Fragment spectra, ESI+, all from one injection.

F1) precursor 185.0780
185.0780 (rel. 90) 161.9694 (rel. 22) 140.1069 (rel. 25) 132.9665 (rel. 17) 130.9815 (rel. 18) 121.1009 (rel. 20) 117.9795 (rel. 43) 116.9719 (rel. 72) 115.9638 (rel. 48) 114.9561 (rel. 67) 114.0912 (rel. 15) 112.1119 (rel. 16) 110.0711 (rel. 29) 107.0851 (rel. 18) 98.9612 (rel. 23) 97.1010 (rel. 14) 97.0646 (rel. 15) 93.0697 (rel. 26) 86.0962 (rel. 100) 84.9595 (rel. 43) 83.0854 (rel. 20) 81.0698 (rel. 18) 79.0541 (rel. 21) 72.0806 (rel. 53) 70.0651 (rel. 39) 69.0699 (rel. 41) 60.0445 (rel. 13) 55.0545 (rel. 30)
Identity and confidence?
Tentative composition C5H9N6O2+. Possibly formed in the source. Much of the strong signal is not assigned to this ion. It comes off at 81 s.

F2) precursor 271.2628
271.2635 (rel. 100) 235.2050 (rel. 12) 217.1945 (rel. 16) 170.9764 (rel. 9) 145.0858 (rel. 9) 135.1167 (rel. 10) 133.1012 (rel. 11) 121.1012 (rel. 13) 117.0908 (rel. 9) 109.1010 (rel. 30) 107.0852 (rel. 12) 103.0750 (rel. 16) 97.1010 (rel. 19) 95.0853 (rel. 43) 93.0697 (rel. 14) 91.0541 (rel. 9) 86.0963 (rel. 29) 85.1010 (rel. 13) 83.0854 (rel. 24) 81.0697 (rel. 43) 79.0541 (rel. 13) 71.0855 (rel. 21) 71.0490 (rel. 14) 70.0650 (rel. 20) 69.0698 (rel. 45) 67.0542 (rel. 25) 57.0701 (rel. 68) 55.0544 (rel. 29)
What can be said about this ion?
Small ions: 117.0908 C6H13O2+, 103.0750 C5H11O2+, 97.1010 C7H13+, 85.1010 C6H13+, 83.0854 C6H11+, 71.0855 C5H11+, 71.0490 C4H7O+, 70.0650 C4H8N+, 69.0698 C5H9+, 67.0542 C5H7+, 57.0701 C4H9+, 55.0544 C4H7+. Commonly read as 70.0650 (proline immonium), though other structures fit. It comes off at 82 s.

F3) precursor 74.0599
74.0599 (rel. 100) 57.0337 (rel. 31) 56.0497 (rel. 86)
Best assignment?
Tentatively Aminoacetone, CC(=O)CN (C3H7NO, [M+H]+). Confidence 0.52. It comes off at 83 s.
Ranked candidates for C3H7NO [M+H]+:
  Aminoacetone, CC(=O)CN, p=52%
  something else, p=48%
Annotated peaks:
  74.0599 C3H8NO+ (precursor)
  57.0337 C3H5O+ (NH3 lost)
  56.0497 C3H6N+ (H2O lost)

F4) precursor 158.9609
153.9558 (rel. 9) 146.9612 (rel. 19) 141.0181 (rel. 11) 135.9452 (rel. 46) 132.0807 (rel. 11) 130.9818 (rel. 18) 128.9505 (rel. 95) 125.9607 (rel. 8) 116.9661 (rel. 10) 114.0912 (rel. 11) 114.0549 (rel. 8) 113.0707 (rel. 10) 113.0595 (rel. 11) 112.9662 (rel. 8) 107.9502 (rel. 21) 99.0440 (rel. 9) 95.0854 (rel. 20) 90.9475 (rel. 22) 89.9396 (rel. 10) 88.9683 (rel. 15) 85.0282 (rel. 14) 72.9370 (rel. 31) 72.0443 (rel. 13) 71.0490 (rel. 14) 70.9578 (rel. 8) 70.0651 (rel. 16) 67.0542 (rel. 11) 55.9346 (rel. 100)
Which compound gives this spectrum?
Likely inorganic or metal-containing ion. Confidence 0.80. It comes off at 83 s.

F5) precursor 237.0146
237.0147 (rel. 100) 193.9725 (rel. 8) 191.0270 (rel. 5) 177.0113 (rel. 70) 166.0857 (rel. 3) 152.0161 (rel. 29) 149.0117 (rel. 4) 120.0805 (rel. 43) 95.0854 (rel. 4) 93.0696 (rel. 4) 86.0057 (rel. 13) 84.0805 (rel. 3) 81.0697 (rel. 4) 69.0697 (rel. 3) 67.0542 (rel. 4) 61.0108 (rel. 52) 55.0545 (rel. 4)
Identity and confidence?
Tentatively 2-(4,5-dihydro-1,3-thiazol-2-yl)-1,3-benzothiazol-6-ol, Oc1ccc2nc(C3=NCCS3)sc2c1 (C10H8N2OS2, [M+H]+). Class: Benzothiazoles. Confidence 0.51. It comes off at 84 s.
Ranked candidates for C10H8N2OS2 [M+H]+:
  2-(4,5-dihydro-1,3-thiazol-2-yl)-1,3-benzothiazol-6-ol, Oc1ccc2nc(C3=NCCS3)sc2c1, p=51%
  2-(4,5-dihydro-1,3-thiazol-2-yl)-1,2-benzothiazol-3-one, O=c1c2ccccc2sn1C1=NCCS1, p=4%
  2-(4,5-dihydro-1,3-thiazol-2-yl)-1,3-benzothiazol-4-ol, Oc1cccc2sc(C3=NCCS3)nc12, p=4%
  something else, p=41%
Annotated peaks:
  237.0147 C10H9N2OS2+ (precursor)
  191.0270 C9H7N2OS+ (CH2S lost)
  177.0113 C8H5N2OS+ (C2H4S lost)
  152.0161 C7H6NOS+ (C3H3NS lost)
  86.0057 C3H4NS+
  61.0108 C2H5S+

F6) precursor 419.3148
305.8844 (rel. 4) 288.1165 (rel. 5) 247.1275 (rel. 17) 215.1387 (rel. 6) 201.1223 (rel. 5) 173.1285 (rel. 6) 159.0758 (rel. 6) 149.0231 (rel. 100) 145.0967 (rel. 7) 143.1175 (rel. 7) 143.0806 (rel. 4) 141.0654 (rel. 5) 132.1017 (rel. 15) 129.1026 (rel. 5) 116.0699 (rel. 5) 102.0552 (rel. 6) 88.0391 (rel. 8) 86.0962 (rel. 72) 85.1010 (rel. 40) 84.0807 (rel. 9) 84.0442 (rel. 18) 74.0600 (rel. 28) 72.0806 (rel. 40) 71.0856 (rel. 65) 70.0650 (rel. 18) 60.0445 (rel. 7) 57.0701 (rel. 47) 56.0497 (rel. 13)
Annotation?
Small ions: 173.1285 C8H17N2O2+, 159.0758 C6H11N2O3+, 145.0967 C6H13N2O2+, 143.1175 C7H15N2O+, 132.1017 C6H14NO2+, 116.0699 C5H10NO2+, 102.0552 C4H8NO2+, 88.0391 C3H6NO2+, 86.0962 C5H12N+, 85.1010 C6H13+, 84.0807 C5H10N+, 84.0442 C4H6NO+, 74.0600 C3H8NO+, 72.0806 C4H10N+, 71.0856 C5H11+, 70.0650 C4H8N+, 60.0445 C2H6NO+, 57.0701 C4H9+, 56.0497 C3H6N+. Commonly read as 86.0962 (leucine or isoleucine immonium), 84.0442 (glutamate or glutamine fragment), 70.0650 (proline immonium), though other structures fit. It comes off at 84 s.

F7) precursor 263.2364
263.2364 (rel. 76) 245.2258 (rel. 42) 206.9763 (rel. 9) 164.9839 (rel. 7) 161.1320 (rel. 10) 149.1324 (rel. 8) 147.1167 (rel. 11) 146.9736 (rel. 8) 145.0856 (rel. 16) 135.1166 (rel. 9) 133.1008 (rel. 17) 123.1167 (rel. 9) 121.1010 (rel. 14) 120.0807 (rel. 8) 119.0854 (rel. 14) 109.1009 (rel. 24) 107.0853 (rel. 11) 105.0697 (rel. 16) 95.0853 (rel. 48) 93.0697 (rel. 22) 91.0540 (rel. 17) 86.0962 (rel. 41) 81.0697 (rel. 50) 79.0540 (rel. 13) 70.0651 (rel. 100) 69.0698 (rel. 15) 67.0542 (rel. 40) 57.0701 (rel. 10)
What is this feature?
Mass differences fit H2O to 245.2258. Small ions: 161.1320 C12H17+, 149.1324 C11H17+, 147.1167 C11H15+, 135.1166 C10H15+, 133.1008 C10H13+, 123.1167 C9H15+, 121.1010 C9H13+, 119.0854 C9H11+, 109.1009 C8H13+, 107.0853 C8H11+, 105.0697 C8H9+, 95.0853 C7H11+, 93.0697 C7H9+, 91.0540 C7H7+, 81.0697 C6H9+, 79.0540 C6H7+, 69.0698 C5H9+, 67.0542 C5H7+, 57.0701 C4H9+. Commonly read as 91.0540 (benzyl or tropylium), though other structures fit. It comes off at 85 s.

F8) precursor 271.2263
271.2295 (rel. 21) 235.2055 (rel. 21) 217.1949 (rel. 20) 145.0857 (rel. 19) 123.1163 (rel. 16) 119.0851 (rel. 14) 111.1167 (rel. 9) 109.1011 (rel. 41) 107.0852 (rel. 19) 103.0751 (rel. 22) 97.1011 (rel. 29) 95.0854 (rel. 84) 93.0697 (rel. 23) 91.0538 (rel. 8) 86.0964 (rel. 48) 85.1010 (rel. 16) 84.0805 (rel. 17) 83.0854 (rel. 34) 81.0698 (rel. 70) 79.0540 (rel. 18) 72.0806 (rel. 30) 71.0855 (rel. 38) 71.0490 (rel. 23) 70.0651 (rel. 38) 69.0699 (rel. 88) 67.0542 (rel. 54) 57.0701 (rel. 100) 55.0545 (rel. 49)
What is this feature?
Mass differences fit 2 H2O to 235.2055, 3 H2O to 217.1949. Small ions: 145.0857 C7H13O3+, 123.1163 C9H15+, 111.1167 C8H15+, 109.1011 C8H13+, 103.0751 C5H11O2+, 97.1011 C7H13+, 95.0854 C7H11+, 85.1010 C6H13+, 83.0854 C6H11+, 81.0698 C6H9+, 71.0855 C5H11+, 71.0490 C4H7O+, 70.0651 C4H8N+, 69.0699 C5H9+, 67.0542 C5H7+, 57.0701 C4H9+, 55.0545 C4H7+. Commonly read as 70.0651 (proline immonium), though other structures fit. It comes off at 85 s.

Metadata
Organism or sample type: Mus musculus
MS platform: Q Exactive
Preparation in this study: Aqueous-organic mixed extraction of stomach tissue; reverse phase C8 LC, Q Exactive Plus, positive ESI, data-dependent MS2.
Sample metadata: health: Chagas disease (infected); material: stomach tissue; time: 89 days; method: C8 reverse phase, positive ESI, Q Exactive Plus, ddMS2; stomach position: right
Study: Mice GIMap Stomach Positive
